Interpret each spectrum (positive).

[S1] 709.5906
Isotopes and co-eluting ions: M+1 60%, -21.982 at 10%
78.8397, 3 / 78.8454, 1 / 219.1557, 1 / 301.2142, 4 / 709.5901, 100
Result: Ion formula probably C48H78NaO2+. This ion alone may not settle the call. Retention 604 s. Collision energy 30.

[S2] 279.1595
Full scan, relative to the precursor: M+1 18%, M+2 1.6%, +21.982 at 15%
149.0235, 100 [C8H5O3+ (loss of C8H18O)] / 205.0859, 2
Result: [M+H]+ of C16H22O4; a weak lead is Dibutyl phthalate, CCCCOC(=O)c1ccccc1C(=O)OCCCC or something close to it. Likely class: Benzene and substituted derivatives. Retention 604 s. Collision energy 30.
Chance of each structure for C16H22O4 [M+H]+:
  0.48 Dibutyl phthalate, CCCCOC(=O)c1ccccc1C(=O)OCCCC
  0.07 Diisobutyl phthalate, CC(C)COC(=O)c1ccccc1C(=O)OCC(C)C
  0.05 Octyl hydrogen phthalate, CCCCCCCCOC(=O)c1ccccc1C(=O)O
  0.04 MEHP, CCCCC(CC)COC(=O)c1ccccc1C(=O)O
  0.36 not listed

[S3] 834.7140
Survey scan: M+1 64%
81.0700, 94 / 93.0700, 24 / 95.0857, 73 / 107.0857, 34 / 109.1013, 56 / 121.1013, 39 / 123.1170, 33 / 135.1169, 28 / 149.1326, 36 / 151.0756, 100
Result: By mass alone: 151.0756 C9H11O2+, 149.1326 C11H17+, 135.1169 C10H15+, 123.1170 C9H15+, 121.1013 C9H13+, 109.1013 C8H13+, 107.0857 C8H11+, 95.0857 C7H11+, 93.0700 C7H9+, 81.0700 C6H9+. Retention 606 s. Collision energy 30.

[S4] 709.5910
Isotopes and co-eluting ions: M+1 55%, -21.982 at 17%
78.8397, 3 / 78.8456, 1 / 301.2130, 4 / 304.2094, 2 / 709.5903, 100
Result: Ion formula probably C48H78NaO2+. This ion alone may not settle the call. Retention 607 s. Collision energy 30.

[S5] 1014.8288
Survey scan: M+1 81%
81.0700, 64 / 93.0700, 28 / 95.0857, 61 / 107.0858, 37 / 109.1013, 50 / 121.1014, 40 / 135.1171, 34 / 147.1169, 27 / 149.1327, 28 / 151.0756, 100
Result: By mass alone: 151.0756 C9H11O2+, 149.1327 C11H17+, 147.1169 C11H15+, 135.1171 C10H15+, 121.1014 C9H13+, 109.1013 C8H13+, 107.0858 C8H11+, 95.0857 C7H11+, 93.0700 C7H9+, 81.0700 C6H9+. Retention 607 s. Collision energy 30.

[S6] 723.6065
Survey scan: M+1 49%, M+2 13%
81.0700, 1 [C6H9+] / 95.0857, 2 [C7H11+] / 107.0857, 1 [C8H11+] / 109.1014, 2 [C8H13+] / 123.1169, 1 [C9H15+] / 149.1329, 1 [C11H17+] / 163.1482, 1 [C12H19+] / 180.8915, 1 / 301.2141, 18 [C18H30NaO2+] / 723.6058, 100 [precursor]
Result: C49H80NaO2+; most likely C49H80O2 as [M+Na]+. No structure assigned. Retention 609 s. Collision energy 30.

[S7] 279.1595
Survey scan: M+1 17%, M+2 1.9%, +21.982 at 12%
149.0235, 100 [C8H5O3+ (loss of C8H18O)] / 205.0861, 2
Result: [M+H]+ of C16H22O4; a weak lead is Dibutyl phthalate, CCCCOC(=O)c1ccccc1C(=O)OCCCC or something close to it. Likely class: Benzene and substituted derivatives. Retention 609 s. Collision energy 30.
Chance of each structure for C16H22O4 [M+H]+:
  0.48 Dibutyl phthalate, CCCCOC(=O)c1ccccc1C(=O)OCCCC
  0.07 Diisobutyl phthalate, CC(C)COC(=O)c1ccccc1C(=O)OCC(C)C
  0.05 Octyl hydrogen phthalate, CCCCCCCCOC(=O)c1ccccc1C(=O)O
  0.04 MEHP, CCCCC(CC)COC(=O)c1ccccc1C(=O)O
  0.36 not listed

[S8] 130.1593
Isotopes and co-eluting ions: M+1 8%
74.0967, 10 [C4H12N+ (loss of C4H8)] / 88.1122, 53 [C5H14N+ (loss of C3H6)] / 130.1592, 100 [precursor]
Result: Ion formula C8H20N+; adduct and structure open. Retention 611 s. Collision energy 30.

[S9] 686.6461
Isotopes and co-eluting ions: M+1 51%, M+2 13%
83.0857, 7 [C6H11+] / 97.1013, 7 [C7H13+] / 135.0802, 7 [C9H11O+] / 149.0963, 100 [C10H13O+] / 153.0909, 9 [C9H13O2+] / 165.0912, 41 [C10H13O2+] / 167.1069, 22 [C10H15O2+] / 403.3206, 21 [C26H43O3+] / 431.3890, 25 [C29H51O2+] / 669.6185, 27 [C45H81O3+ (loss of NH3)]
Result: [M+NH4]+ of C45H80O3; a weak lead is CCCCCCCCCCCCCCCC(=O)Oc1c(C)c(C)c2c(c1C)CCC(C)(CCCC(C)CCCC(C)CCCC(C)C)O2 or something close to it. Retention 611 s. Collision energy 30.
Chance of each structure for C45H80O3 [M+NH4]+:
  0.68 CCCCCCCCCCCCCCCC(=O)Oc1c(C)c(C)c2c(c1C)CCC(C)(CCCC(C)CCCC(C)CCCC(C)C)O2
  0.10 CCCCCCCCCCCCCCCCC1(C)CCc2c(C)c(OC(=O)CCCCCCCCCCCCCCC)c(C)c(C)c2O1
  0.22 not listed

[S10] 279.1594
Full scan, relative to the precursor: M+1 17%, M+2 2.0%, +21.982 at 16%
149.0235, 100 [C8H5O3+ (loss of C8H18O)]
Result: [M+H]+ of C16H22O4; a weak lead is Dibutyl phthalate, CCCCOC(=O)c1ccccc1C(=O)OCCCC or something close to it. Likely class: Benzene and substituted derivatives. Retention 612 s. Collision energy 30.
Chance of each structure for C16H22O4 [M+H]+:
  0.47 Dibutyl phthalate, CCCCOC(=O)c1ccccc1C(=O)OCCCC
  0.07 Diisobutyl phthalate, CC(C)COC(=O)c1ccccc1C(=O)OCC(C)C
  0.06 Octyl hydrogen phthalate, CCCCCCCCOC(=O)c1ccccc1C(=O)O
  0.04 MEHP, CCCCC(CC)COC(=O)c1ccccc1C(=O)O
  0.36 not listed

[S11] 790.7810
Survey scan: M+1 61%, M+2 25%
81.0700, 100 [C6H9+] / 83.0857, 22 [C6H11+] / 93.0700, 31 [C7H9+] / 95.0857, 72 [C7H11+] / 107.0857, 33 [C8H11+] / 109.1013, 59 [C8H13+] / 121.1014, 54 [C9H13+] / 123.1170, 23 [C9H15+] / 135.1168, 30 [C10H15+] / 149.1328, 35 [C11H17+]
Result: Ion formula probably C55H100NO+. Retention 613 s. Collision energy 30.

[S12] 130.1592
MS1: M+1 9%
74.0964, 10 [C4H12N+ (loss of C4H8)] / 85.6581, 1 / 88.1122, 51 [C5H14N+ (loss of C3H6)] / 130.1592, 100 [precursor]
Result: Ion formula C8H20N+; adduct and structure open. Likely class: Organonitrogen compounds. Retention 613 s. Collision energy 30.

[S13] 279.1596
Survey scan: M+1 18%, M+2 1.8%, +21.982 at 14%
149.0235, 100 [C8H5O3+ (loss of C8H18O)] / 205.0865, 2
Result: [M+H]+ of C16H22O4; a weak lead is Dibutyl phthalate, CCCCOC(=O)c1ccccc1C(=O)OCCCC or something close to it. Likely class: Benzene and substituted derivatives. Retention 614 s. Collision energy 30.
Chance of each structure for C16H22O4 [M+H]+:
  0.48 Dibutyl phthalate, CCCCOC(=O)c1ccccc1C(=O)OCCCC
  0.07 Diisobutyl phthalate, CC(C)COC(=O)c1ccccc1C(=O)OCC(C)C
  0.05 Octyl hydrogen phthalate, CCCCCCCCOC(=O)c1ccccc1C(=O)O
  0.40 not listed

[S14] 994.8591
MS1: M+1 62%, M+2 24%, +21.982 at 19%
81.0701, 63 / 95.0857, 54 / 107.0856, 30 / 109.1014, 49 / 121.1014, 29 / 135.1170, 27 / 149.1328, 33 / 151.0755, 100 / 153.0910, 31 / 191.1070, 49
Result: By mass alone: 151.0755 C9H11O2+, 149.1328 C11H17+, 135.1170 C10H15+, 121.1014 C9H13+, 109.1014 C8H13+, 107.0856 C8H11+, 95.0857 C7H11+, 81.0701 C6H9+. Retention 615 s. Collision energy 30.

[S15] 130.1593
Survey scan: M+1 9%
74.0966, 11 [C4H12N+ (loss of C4H8)] / 88.1122, 55 [C5H14N+ (loss of C3H6)] / 130.1592, 100 [precursor]
Result: Ion formula C8H20N+; adduct and structure open. Retention 618 s. Collision energy 30.

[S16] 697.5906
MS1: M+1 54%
81.0701, 1 [C6H9+] / 95.0855, 1 [C7H11+] / 109.1015, 1 [C8H13+] / 135.1170, 1 [C10H15+] / 147.1172, 2 [C11H15+] / 161.1327, 2 [C12H17+] / 301.2141, 22 [C18H30NaO2+] / 303.2308, 1 [C18H32NaO2+] / 397.3845, 2 [C29H49+] / 697.5902, 100 [precursor]
Result: C47H78NaO2+; most likely C47H78O2 as [M+Na]+. No structure assigned. Retention 619 s. Collision energy 30.
Chance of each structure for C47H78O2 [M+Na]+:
  0.30 CCCCCC=CCC=CCC=CCCCCC(=O)OC1CCC2(C)C(=CCC3C2CCC2(C)C(C(C)CCC(CC)C(C)C)CCC32)C1
  0.70 not listed

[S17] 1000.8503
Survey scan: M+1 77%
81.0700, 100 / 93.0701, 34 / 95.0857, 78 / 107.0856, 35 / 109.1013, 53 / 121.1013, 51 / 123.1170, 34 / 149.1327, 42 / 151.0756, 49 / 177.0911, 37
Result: By mass alone: 151.0756 C9H11O2+, 149.1327 C11H17+, 123.1170 C9H15+, 121.1013 C9H13+, 109.1013 C8H13+, 107.0856 C8H11+, 95.0857 C7H11+, 93.0701 C7H9+, 81.0700 C6H9+. Retention 619 s. Collision energy 30.

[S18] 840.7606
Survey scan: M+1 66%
81.0700, 100 [C6H9+] / 93.0700, 20 [C7H9+] / 95.0857, 62 [C7H11+] / 107.0857, 33 [C8H11+] / 109.1013, 44 [C8H13+] / 121.1014, 37 [C9H13+] / 123.1169, 29 [C9H15+] / 135.1170, 24 [C10H15+] / 137.1327, 18 [C10H17+] / 149.1327, 28 [C11H17+]
Result: C58H98NO2+; most likely C58H94O2 as [M+NH4]+. No structure assigned. Retention 620 s. Collision energy 30.

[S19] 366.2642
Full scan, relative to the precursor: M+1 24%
88.1122, 100 [C5H14N+]
Result: Ion formula probably C21H36NO4+. Retention 620 s. Collision energy 30.

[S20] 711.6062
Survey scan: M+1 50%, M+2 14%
79.0637, 3 / 81.0700, 2 [C6H9+] / 95.0857, 3 [C7H11+] / 107.0858, 1 [C8H11+] / 109.1013, 2 [C8H13+] / 121.1011, 2 [C9H13+] / 135.1168, 2 [C10H15+] / 149.1328, 3 [C11H17+] / 303.2299, 16 [C18H32NaO2+] / 711.6058, 100 [precursor]
Result: C48H80NaO2+; most likely C48H80O2 as [M+Na]+. No structure assigned. Likely class: Steroids and steroid derivatives. This ion alone may not settle the call. Retention 622 s. Collision energy 30.

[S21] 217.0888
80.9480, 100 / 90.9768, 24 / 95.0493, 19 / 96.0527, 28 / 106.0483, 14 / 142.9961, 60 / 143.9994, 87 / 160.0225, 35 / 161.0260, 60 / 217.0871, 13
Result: Losses from the precursor: C4H8 to 161.0260. By mass alone: 95.0493 C6H7O+. Retention 623 s. Collision energy 30.

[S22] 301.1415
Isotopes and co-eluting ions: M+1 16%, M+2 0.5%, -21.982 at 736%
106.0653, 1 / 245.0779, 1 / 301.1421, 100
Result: Ion formula C16H22NaO4+; adduct and structure open. A better scan would help confirm this. Retention 625 s. Collision energy 30.

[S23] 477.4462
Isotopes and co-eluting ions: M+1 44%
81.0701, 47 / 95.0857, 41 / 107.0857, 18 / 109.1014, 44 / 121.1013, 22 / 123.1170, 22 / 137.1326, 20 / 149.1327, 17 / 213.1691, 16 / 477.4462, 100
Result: Tentative formulas, best first: C35H57+, score 0.89. If C35H57+: peaks explained: 149.1327 C11H17+, 137.1326 C10H17+, 123.1170 C9H15+, 121.1013 C9H13+, 109.1014 C8H13+, 107.0857 C8H11+, 95.0857 C7H11+, 81.0701 C6H9+. Retention 625 s. Collision energy 30.

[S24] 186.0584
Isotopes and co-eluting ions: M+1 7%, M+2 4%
93.0574, 1 [C6H7N+•] / 106.0653, 6 [C7H8N+ (loss of CH4O2S)] / 168.0475, 2 [C8H10NOS+ (loss of H2O)] / 186.0583, 100 [precursor]
Result: Ion formula probably C8H12NO2S+. The call may need more than this one scan. Retention 626 s. Collision energy 30.

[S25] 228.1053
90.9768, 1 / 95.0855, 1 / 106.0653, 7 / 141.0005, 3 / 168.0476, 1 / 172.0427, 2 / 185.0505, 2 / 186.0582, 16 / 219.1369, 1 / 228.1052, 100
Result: Losses from the precursor: C3H6 to 186.0582, C4H8 to 172.0427. Tentative formulas, best first: C11H18NO2S+, score 0.88. Top candidate: [M+H]+ of C11H17NO2S. If C11H18NO2S+: assigned ions: 186.0582 C8H12NO2S+, 172.0427 C7H10NO2S+, 168.0476 C8H10NOS+, 141.0005 C6H5O2S+, 106.0653 C7H8N+. Retention 627 s. Collision energy 30.

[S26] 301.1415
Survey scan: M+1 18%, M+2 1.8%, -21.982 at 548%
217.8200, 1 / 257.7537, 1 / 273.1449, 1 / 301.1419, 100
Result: Ion formula C16H22NaO4+; adduct and structure open. A better scan would help confirm this. Retention 627 s. Collision energy 30.

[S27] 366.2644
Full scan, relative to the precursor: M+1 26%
88.1122, 100 [C5H14N+]
Result: Ion formula probably C21H36NO4+. Retention 628 s. Collision energy 30.
Chance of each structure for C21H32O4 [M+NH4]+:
  0.11 CC(=O)C1(O)CCC2C3CCC4CC(O)CCC4(C)C3C(=O)CC21C
  0.89 not listed

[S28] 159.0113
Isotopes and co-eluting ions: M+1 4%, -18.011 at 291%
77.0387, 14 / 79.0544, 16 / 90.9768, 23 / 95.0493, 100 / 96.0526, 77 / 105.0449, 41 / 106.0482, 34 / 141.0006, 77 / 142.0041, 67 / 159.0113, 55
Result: C6H6O3S, seen as [M+H]+; assigned to Benzenesulfonic acid, O=S(=O)(O)c1ccccc1. Retention 628 s. Collision energy 30.

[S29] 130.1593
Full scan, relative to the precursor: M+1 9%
74.0966, 13 [C4H12N+ (loss of C4H8)] / 88.1122, 54 [C5H14N+ (loss of C3H6)] / 130.1592, 100 [precursor]
Result: Ion formula C8H20N+; adduct and structure open. Likely class: Organonitrogen compounds. Retention 628 s. Collision energy 30.

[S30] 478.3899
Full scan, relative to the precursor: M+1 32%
88.1122, 100 [C5H14N+]
Result: Ion formula C29H52NO4+; adduct and structure open. A better scan would help confirm this. Retention 633 s. Collision energy 30.

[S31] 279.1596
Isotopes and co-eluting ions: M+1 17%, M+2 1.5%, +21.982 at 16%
149.0235, 100 [C8H5O3+ (loss of C8H18O)] / 205.0864, 2
Result: [M+H]+ of C16H22O4; a weak lead is Dibutyl phthalate, CCCCOC(=O)c1ccccc1C(=O)OCCCC or something close to it. Retention 635 s. Collision energy 30.
Chance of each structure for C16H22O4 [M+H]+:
  0.47 Dibutyl phthalate, CCCCOC(=O)c1ccccc1C(=O)OCCCC
  0.07 Diisobutyl phthalate, CC(C)COC(=O)c1ccccc1C(=O)OCC(C)C
  0.05 Octyl hydrogen phthalate, CCCCCCCCOC(=O)c1ccccc1C(=O)O
  0.41 not listed

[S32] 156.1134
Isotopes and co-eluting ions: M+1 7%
84.0809, 15 [C5H10N+ (loss of C2H4N2O)] / 111.0918, 100 [C6H11N2+ (loss of CH3NO)] / 112.0758, 5 [C6H10NO+ (loss of CH4N2)] / 156.1135, 16 [precursor]
Result: C7H14N3O+; most likely C7H13N3O as [M+H]+. No structure assigned. Retention 635 s. Collision energy 30.

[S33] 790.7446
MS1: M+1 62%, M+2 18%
81.0700, 100 [C6H9+] / 93.0701, 18 [C7H9+] / 95.0857, 64 [C7H11+] / 107.0856, 31 [C8H11+] / 109.1014, 39 [C8H13+] / 121.1014, 33 [C9H13+] / 123.1171, 29 [C9H15+] / 135.1171, 23 [C10H15+] / 137.1328, 22 [C10H17+] / 149.1326, 24 [C11H17+]
Result: Ion formula probably C54H96NO2+. Retention 637 s. Collision energy 30.

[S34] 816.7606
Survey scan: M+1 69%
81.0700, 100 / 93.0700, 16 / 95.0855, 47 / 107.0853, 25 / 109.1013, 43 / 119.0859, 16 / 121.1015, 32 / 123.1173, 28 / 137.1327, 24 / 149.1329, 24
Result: By mass alone: 149.1329 C11H17+, 137.1327 C10H17+, 123.1173 C9H15+, 121.1015 C9H13+, 119.0859 C9H11+, 109.1013 C8H13+, 107.0853 C8H11+, 95.0855 C7H11+, 93.0700 C7H9+, 81.0700 C6H9+. Retention 638 s. Collision energy 30.

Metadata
Organism: Arabidopsis thaliana
Instrument: Thermo Q Exactive HF hybrid Orbitrap
Method: lipidomics, CSH C18, positive mode
Material: plant tissue
Project: Arabidopsis Nit1 knockout metabolomics
